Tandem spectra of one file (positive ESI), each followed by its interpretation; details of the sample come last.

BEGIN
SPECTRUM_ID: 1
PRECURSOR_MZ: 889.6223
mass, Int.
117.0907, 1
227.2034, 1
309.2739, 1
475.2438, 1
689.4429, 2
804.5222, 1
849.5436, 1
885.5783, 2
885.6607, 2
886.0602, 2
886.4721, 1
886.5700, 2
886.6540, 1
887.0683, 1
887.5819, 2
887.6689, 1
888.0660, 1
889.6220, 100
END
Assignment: Ion formula probably C46H90NaO14+. A better scan would help confirm this. Retention 8.6 min.

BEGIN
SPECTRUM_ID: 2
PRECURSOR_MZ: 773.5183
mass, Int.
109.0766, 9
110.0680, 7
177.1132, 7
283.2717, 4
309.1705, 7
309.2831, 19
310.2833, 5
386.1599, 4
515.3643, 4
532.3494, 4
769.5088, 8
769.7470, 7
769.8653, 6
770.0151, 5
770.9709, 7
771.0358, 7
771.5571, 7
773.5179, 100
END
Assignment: By mass alone: 109.0766 C6H9N2+. Retention 10.0 min.

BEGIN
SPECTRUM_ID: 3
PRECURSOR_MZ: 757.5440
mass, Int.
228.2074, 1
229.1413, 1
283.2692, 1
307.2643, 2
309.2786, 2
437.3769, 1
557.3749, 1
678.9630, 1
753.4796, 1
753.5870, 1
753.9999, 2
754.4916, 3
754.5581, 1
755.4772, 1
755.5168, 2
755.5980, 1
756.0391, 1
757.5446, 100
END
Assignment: Ion formula probably C40H78NaO11+. Another ion of the same compound would help confirm this. Retention 8.8 min.

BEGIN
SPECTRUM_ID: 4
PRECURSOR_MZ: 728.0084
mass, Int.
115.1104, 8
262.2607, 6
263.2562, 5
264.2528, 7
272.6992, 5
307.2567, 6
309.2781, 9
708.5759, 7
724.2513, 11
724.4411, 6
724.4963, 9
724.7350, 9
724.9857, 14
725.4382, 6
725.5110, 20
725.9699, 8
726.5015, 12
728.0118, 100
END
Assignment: No annotation. Retention 9.1 min.

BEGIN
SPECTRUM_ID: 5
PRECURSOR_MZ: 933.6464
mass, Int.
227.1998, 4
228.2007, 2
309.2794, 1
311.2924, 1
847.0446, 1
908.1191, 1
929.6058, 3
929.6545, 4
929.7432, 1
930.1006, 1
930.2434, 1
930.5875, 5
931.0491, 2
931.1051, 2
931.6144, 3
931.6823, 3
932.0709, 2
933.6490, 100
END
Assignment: Ion formula probably C48H94NaO15+. Another ion of the same compound would help confirm this. Retention 8.6 min.

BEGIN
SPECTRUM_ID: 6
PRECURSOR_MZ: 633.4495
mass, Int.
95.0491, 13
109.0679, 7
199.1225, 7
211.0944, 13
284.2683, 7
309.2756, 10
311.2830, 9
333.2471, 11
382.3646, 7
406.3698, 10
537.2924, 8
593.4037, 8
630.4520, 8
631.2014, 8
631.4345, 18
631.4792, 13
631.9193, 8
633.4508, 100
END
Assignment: Ion formula probably C39H62NaO5+. Another ion of the same compound would help confirm this. Retention 8.6 min.

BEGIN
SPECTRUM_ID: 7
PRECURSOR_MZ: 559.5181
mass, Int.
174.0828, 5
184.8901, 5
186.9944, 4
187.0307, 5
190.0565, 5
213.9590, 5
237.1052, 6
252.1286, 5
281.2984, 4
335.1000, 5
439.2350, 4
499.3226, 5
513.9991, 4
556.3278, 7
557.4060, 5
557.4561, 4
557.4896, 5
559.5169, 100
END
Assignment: Composition C34H68N2NaO2+; not identified further. Another ion of the same compound would help confirm this. Retention 10.3 min.

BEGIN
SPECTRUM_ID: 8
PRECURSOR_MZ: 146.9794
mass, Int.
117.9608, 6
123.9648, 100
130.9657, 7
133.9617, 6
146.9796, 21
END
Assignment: Reads as inorganic or metal-containing ion. A better scan would help confirm this. Retention 10.3 min.

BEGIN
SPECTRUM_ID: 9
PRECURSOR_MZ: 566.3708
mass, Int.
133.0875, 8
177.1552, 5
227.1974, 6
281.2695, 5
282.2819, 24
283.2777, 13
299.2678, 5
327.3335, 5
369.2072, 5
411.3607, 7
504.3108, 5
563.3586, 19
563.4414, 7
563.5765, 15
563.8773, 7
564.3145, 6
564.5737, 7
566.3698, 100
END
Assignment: No confident match or formula. Retention 8.5 min.

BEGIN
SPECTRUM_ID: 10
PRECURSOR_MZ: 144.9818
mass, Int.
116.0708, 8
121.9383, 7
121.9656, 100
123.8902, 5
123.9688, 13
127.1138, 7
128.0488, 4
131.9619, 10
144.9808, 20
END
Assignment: Reads as inorganic or metal-containing ion. Retention 9.5 min.

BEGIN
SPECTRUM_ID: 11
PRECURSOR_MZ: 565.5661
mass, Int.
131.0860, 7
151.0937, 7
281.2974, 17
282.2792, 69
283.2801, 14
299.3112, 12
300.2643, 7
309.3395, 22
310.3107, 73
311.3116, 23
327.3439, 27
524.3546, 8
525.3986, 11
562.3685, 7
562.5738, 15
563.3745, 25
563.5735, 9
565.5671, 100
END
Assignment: Composition C36H73N2O2+; not identified further. A better scan would help confirm this. Retention 8.7 min.

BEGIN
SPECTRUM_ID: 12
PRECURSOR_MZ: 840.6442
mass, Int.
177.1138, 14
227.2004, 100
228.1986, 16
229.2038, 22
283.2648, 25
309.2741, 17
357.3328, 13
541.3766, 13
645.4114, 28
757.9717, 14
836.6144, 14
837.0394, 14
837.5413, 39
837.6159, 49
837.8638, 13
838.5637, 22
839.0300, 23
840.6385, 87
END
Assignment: Ion formula probably C44H90NO13+. A better scan would help confirm this. Retention 8.7 min.

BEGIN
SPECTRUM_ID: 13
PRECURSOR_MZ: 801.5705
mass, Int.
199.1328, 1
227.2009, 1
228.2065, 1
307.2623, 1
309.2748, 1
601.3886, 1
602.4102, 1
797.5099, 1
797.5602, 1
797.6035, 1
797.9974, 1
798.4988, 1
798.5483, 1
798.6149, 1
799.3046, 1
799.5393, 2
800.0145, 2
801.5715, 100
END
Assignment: Ion formula probably C42H82NaO12+. A better scan would help confirm this. Retention 8.7 min.

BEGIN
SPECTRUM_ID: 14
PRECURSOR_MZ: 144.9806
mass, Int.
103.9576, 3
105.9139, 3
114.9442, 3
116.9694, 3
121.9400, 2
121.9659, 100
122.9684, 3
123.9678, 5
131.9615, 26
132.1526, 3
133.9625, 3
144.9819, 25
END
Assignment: Reads as inorganic or metal-containing ion. Retention 10.2 min.

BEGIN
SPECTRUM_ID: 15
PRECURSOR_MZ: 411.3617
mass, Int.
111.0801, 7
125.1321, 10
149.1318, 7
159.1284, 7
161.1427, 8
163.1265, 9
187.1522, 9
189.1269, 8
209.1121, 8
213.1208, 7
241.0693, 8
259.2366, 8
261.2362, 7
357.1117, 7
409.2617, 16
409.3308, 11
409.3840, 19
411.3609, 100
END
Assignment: Ion formula probably C29H47O+. A better scan would help confirm this. Retention 9.0 min.

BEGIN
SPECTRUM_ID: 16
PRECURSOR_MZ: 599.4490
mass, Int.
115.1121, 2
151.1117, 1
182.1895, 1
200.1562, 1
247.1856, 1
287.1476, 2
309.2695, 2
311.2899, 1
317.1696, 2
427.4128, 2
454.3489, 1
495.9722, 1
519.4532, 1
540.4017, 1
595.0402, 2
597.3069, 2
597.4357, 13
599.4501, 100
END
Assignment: By mass alone: 151.1117 C10H15O+, 115.1121 C7H15O+. Retention 8.5 min.

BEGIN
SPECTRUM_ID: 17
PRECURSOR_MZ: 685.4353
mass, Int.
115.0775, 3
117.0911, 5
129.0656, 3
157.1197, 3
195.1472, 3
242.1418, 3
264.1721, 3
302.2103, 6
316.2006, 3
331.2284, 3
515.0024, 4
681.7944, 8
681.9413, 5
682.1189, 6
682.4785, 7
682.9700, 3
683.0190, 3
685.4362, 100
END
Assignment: Composition C42H63NaO4P+; not identified further. Another ion of the same compound would help confirm this. Retention 10.0 min.

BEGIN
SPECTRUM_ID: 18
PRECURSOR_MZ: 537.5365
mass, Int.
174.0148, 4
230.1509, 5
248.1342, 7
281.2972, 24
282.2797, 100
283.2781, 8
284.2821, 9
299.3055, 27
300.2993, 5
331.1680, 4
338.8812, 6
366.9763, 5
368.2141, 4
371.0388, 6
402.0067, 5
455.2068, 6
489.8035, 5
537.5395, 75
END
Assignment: Ion C34H69N2O2+, likely [M+H]+ of C34H68N2O2; structure open. A better scan would help confirm this. Retention 10.3 min.
Chance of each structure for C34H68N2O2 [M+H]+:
- N-[2-(hexadecanoylamino)ethyl]hexadecanamide, CCCCCCCCCCCCCCCC(=O)NCCNC(=O)CCCCCCCCCCCCCCC, p=0.25
- 2-hexyl-N-[2-(2-hexyldecanoylamino)ethyl]decanamide, CCCCCCCCC(CCCCCC)C(=O)NCCNC(=O)C(CCCCCC)CCCCCCCC, p=0.04
- not listed, p=0.71
Fragment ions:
- 282.2797 = C18H36NO+
- 299.3055 = C18H39N2O+
- 537.5395 = C34H69N2O2+ precursor
